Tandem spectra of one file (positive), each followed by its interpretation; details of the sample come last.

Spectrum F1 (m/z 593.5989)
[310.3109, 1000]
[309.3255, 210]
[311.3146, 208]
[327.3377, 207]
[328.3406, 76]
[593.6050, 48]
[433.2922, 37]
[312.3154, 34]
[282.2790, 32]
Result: Likely CCCCCCCCCCCCCCCCCC(=O)NCCNC(=O)CCCCCCCCCCCCCCCCC or a close isomer (C38H76N2O2, [M+H]+). Class: Fatty Acyls. RT = 10.0 min.
Candidates for C38H76N2O2 [M+H]+, with the chance of each: CCCCCCCCCCCCCCCCCC(=O)NCCNC(=O)CCCCCCCCCCCCCCCCC (0.75) | not listed (0.25)

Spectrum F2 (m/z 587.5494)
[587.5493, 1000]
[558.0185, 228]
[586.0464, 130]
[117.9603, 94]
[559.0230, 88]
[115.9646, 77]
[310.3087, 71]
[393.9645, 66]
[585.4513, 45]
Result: Reads as inorganic or metal-containing ion. This scan alone may not settle the call. RT = 11.3 min

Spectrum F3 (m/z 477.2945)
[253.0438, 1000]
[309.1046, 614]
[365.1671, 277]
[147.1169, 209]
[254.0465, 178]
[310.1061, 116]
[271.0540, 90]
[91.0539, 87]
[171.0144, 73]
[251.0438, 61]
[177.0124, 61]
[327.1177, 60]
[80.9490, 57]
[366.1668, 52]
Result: By mass alone: 147.1169 C11H15+, 91.0539 C7H7+. RT = 10.0 min

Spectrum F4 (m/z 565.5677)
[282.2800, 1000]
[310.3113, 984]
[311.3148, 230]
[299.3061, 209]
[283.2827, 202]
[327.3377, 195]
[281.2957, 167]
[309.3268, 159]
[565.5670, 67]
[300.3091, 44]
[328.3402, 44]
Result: Likely N-[2-(hexadecanoylamino)ethyl]octadecanamide, CCCCCCCCCCCCCCCCCC(=O)NCCNC(=O)CCCCCCCCCCCCCCC or a close isomer (C36H72N2O2, [M+H]+). Class: Fatty Acyls. RT = 10.4 min.
Candidates for C36H72N2O2 [M+H]+, with the chance of each: N-[2-(hexadecanoylamino)ethyl]octadecanamide, CCCCCCCCCCCCCCCCCC(=O)NCCNC(=O)CCCCCCCCCCCCCCC (0.73) | not listed (0.27)

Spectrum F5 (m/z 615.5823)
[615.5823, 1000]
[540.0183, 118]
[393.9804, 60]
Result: Best ion formula, uncertain: C38H76N2NaO2+. Another ion of the same compound would help confirm this. RT = 9.8 min

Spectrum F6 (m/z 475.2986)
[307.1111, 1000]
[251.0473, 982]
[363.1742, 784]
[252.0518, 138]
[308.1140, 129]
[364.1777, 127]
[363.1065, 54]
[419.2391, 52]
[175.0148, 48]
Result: Ion C28H44O4P+, likely [M+H]+ of C28H43O4P; structure open. RT = 8.9 min

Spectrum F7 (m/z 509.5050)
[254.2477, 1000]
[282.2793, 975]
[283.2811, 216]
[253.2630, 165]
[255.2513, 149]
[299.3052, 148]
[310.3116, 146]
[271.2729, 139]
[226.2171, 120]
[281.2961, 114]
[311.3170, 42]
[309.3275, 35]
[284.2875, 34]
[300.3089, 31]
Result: Fragments: 282.2793 C18H36NO+, 254.2477 C16H32NO+. Tentatively N-[2-(tetradecanoylamino)ethyl]hexadecanamide, CCCCCCCCCCCCCCCC(=O)NCCNC(=O)CCCCCCCCCCCCC or a related isomer (C32H64N2O2, [M+H]+). RT = 10.9 min.
Candidates for C32H64N2O2 [M+H]+, with the chance of each: N-[2-(tetradecanoylamino)ethyl]hexadecanamide, CCCCCCCCCCCCCCCC(=O)NCCNC(=O)CCCCCCCCCCCCC (0.50) | not listed (0.50)

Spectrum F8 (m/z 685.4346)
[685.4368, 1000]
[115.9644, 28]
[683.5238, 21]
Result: [M+Na]+ of C42H63O4P; best candidate, uncertain: Tris(2,4-di-tert-butylphenyl)phosphate, CC(C)(C)c1ccc(OP(=O)(Oc2ccc(C(C)(C)C)cc2C(C)(C)C)Oc2ccc(C(C)(C)C)cc2C(C)(C)C)c(C(C)(C)C)c1. This scan alone may not settle the call. RT = 11.4 min.
Candidates for C42H63O4P [M+Na]+, with the chance of each: Tris(2,4-di-tert-butylphenyl)phosphate, CC(C)(C)c1ccc(OP(=O)(Oc2ccc(C(C)(C)C)cc2C(C)(C)C)Oc2ccc(C(C)(C)C)cc2C(C)(C)C)c(C(C)(C)C)c1 (0.63) | not listed (0.37)

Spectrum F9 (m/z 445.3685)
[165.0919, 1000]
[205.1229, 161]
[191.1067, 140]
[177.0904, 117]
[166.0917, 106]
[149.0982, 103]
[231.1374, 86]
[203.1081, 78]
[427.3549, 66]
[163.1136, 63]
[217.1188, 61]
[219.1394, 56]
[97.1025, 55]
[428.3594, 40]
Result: The ion is C29H49O3+. Class: Prenol lipids. This scan alone may not settle the call. RT = 8.5 min

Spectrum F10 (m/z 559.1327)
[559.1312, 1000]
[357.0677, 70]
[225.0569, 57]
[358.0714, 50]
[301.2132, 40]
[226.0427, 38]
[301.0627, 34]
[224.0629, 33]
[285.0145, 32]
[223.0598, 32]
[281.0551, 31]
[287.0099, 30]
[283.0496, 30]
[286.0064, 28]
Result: Reads as siloxane background ion. This scan alone may not settle the call. RT = 8.7 min

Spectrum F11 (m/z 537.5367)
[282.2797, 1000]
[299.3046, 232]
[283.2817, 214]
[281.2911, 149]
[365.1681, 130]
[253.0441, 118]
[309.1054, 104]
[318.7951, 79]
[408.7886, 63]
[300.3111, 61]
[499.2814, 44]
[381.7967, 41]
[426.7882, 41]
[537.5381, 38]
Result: Tentatively N-[2-(hexadecanoylamino)ethyl]hexadecanamide, CCCCCCCCCCCCCCCC(=O)NCCNC(=O)CCCCCCCCCCCCCCC or a related isomer (C34H68N2O2, [M+H]+). Class: Fatty Acyls. RT = 10.0 min.
Candidates for C34H68N2O2 [M+H]+, with the chance of each: N-[2-(hexadecanoylamino)ethyl]hexadecanamide, CCCCCCCCCCCCCCCC(=O)NCCNC(=O)CCCCCCCCCCCCCCC (0.63) | not listed (0.37)

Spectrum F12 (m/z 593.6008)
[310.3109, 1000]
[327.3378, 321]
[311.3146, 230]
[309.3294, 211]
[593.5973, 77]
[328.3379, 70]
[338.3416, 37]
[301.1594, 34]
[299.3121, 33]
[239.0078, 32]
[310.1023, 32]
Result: Likely CCCCCCCCCCCCCCCCCC(=O)NCCNC(=O)CCCCCCCCCCCCCCCCC or a close isomer (C38H76N2O2, [M+H]+). Class: Fatty Acyls. RT = 9.3 min.
Candidates for C38H76N2O2 [M+H]+, with the chance of each: CCCCCCCCCCCCCCCCCC(=O)NCCNC(=O)CCCCCCCCCCCCCCCCC (0.75) | not listed (0.25)

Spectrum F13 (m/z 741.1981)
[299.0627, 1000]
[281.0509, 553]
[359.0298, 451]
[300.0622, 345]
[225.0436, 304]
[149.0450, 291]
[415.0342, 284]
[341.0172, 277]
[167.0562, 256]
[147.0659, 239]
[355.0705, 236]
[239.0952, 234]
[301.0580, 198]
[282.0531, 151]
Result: By mass alone: 167.0562 C6H7N4O2+, 149.0450 C5H9O5+. RT = 10.2 min

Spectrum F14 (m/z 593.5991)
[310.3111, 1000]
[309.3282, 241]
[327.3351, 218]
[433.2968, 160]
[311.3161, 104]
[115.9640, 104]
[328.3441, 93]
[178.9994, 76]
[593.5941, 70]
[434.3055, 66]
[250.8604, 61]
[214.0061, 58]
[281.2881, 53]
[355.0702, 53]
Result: Best ion formula, uncertain: C38H77N2O2+. The call may need more than this one scan. RT = 11.1 min.
Candidates for C38H76N2O2 [M+H]+, with the chance of each: CCCCCCCCCCCCCCCCCC(=O)NCCNC(=O)CCCCCCCCCCCCCCCCC (0.35) | not listed (0.65)

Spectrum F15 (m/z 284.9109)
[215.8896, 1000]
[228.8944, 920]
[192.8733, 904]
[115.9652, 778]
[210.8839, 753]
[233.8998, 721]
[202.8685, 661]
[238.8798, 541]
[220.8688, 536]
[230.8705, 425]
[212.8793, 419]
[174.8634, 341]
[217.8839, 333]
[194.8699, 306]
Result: Reads as inorganic or metal-containing ion. RT = 11.5 min

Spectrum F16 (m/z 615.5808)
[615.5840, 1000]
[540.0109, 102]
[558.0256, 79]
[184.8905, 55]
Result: The ion is C38H76N2NaO2+. Another ion of the same compound would help confirm this. RT = 9.8 min

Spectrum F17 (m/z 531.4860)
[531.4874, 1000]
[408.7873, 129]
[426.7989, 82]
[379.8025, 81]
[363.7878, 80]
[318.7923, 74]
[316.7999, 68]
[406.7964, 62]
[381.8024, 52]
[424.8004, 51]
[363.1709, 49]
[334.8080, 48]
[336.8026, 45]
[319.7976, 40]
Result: The ion is C32H64N2NaO2+. Another ion of the same compound would help confirm this. RT = 10.9 min

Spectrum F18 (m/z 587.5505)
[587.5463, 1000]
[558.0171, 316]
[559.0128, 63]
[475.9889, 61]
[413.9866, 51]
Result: Best ion formula, uncertain: C36H72N2NaO2+. Another ion of the same compound would help confirm this. RT = 10.8 min

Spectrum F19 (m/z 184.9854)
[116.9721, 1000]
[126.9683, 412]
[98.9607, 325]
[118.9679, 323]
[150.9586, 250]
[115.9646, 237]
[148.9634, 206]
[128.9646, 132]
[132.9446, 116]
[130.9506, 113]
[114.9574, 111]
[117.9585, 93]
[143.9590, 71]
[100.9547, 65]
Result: Reads as inorganic or metal-containing ion. RT = 11.0 min

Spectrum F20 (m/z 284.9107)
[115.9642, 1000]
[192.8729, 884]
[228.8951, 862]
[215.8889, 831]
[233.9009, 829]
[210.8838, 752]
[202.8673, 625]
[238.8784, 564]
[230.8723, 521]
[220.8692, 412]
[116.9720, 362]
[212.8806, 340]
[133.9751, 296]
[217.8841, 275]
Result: Reads as inorganic or metal-containing ion. RT = 10.9 min

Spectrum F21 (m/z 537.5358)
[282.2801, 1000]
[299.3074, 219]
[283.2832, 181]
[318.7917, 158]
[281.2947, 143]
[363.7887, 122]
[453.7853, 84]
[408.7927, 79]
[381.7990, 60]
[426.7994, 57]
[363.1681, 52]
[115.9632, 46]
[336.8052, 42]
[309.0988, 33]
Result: Tentatively N-[2-(hexadecanoylamino)ethyl]hexadecanamide, CCCCCCCCCCCCCCCC(=O)NCCNC(=O)CCCCCCCCCCCCCCC or a related isomer (C34H68N2O2, [M+H]+). Class: Fatty Acyls. RT = 11.1 min.
Candidates for C34H68N2O2 [M+H]+, with the chance of each: N-[2-(hexadecanoylamino)ethyl]hexadecanamide, CCCCCCCCCCCCCCCC(=O)NCCNC(=O)CCCCCCCCCCCCCCC (0.65) | not listed (0.35)

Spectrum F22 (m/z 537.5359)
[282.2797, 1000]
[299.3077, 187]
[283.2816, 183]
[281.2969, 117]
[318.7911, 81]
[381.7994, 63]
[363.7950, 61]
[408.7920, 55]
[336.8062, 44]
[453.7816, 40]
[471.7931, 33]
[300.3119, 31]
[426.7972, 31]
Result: Tentatively N-[2-(hexadecanoylamino)ethyl]hexadecanamide, CCCCCCCCCCCCCCCC(=O)NCCNC(=O)CCCCCCCCCCCCCCC or a related isomer (C34H68N2O2, [M+H]+). Class: Fatty Acyls. RT = 10.4 min.
Candidates for C34H68N2O2 [M+H]+, with the chance of each: N-[2-(hexadecanoylamino)ethyl]hexadecanamide, CCCCCCCCCCCCCCCC(=O)NCCNC(=O)CCCCCCCCCCCCCCC (0.65) | not listed (0.35)

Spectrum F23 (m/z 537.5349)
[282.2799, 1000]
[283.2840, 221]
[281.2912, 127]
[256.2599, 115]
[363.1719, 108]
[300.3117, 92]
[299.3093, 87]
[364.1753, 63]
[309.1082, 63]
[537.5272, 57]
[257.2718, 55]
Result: Tentatively N-[2-(hexadecanoylamino)ethyl]hexadecanamide, CCCCCCCCCCCCCCCC(=O)NCCNC(=O)CCCCCCCCCCCCCCC or a related isomer (C34H68N2O2, [M+H]+). Class: Fatty Acyls. This scan alone may not settle the call. RT = 9.3 min.
Candidates for C34H68N2O2 [M+H]+, with the chance of each: N-[2-(hexadecanoylamino)ethyl]hexadecanamide, CCCCCCCCCCCCCCCC(=O)NCCNC(=O)CCCCCCCCCCCCCCC (0.67) | not listed (0.33)

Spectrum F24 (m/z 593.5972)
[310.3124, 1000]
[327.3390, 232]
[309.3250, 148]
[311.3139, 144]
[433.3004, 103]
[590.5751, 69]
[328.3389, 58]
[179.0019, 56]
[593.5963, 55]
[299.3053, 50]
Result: The ion is C38H77N2O2+. RT = 10.5 min

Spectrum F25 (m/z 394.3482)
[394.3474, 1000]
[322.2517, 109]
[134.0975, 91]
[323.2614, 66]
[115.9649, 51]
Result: The ion is C28H44N+. This scan alone may not settle the call. RT = 10.1 min

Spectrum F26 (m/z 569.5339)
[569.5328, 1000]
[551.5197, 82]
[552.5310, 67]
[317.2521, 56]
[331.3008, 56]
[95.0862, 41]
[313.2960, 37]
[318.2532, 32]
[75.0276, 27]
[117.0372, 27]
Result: Reads as inorganic or metal-containing ion. This scan alone may not settle the call. RT = 8.7 min

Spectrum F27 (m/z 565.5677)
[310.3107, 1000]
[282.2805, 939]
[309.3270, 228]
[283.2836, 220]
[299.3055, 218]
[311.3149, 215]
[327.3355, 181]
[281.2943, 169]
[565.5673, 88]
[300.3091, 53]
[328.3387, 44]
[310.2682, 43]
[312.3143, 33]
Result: Peaks explained: 310.3107 C20H40NO+, 282.2805 C18H36NO+. Likely N-[2-(hexadecanoylamino)ethyl]octadecanamide, CCCCCCCCCCCCCCCCCC(=O)NCCNC(=O)CCCCCCCCCCCCCCC or a close isomer (C36H72N2O2, [M+H]+). Class: Fatty Acyls. RT = 10.9 min.
Candidates for C36H72N2O2 [M+H]+, with the chance of each: N-[2-(hexadecanoylamino)ethyl]octadecanamide, CCCCCCCCCCCCCCCCCC(=O)NCCNC(=O)CCCCCCCCCCCCCCC (0.73) | not listed (0.27)

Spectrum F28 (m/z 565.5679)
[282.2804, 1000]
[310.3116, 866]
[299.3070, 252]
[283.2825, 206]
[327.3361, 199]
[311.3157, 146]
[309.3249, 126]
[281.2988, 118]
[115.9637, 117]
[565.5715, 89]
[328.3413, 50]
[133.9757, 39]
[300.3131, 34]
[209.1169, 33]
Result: Assigned ions: 310.3116 C20H40NO+, 299.3070 C18H39N2O+, 282.2804 C18H36NO+. Likely N-[2-(hexadecanoylamino)ethyl]octadecanamide, CCCCCCCCCCCCCCCCCC(=O)NCCNC(=O)CCCCCCCCCCCCCCC or a close isomer (C36H72N2O2, [M+H]+). Class: Fatty Acyls. RT = 11.4 min.
Candidates for C36H72N2O2 [M+H]+, with the chance of each: N-[2-(hexadecanoylamino)ethyl]octadecanamide, CCCCCCCCCCCCCCCCCC(=O)NCCNC(=O)CCCCCCCCCCCCCCC (0.73) | not listed (0.27)

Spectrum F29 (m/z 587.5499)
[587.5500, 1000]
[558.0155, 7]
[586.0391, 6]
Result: The ion is C36H72N2NaO2+. Another ion of the same compound would help confirm this. RT = 10.4 min

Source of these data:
Organism: Acinonyx jubatus
Acquired on: maXis
Method: C18 positive ESI maXis
Material: feces
Time: Day 4
Health: healthy
Treatment: diet change to new meat diet
Dataset: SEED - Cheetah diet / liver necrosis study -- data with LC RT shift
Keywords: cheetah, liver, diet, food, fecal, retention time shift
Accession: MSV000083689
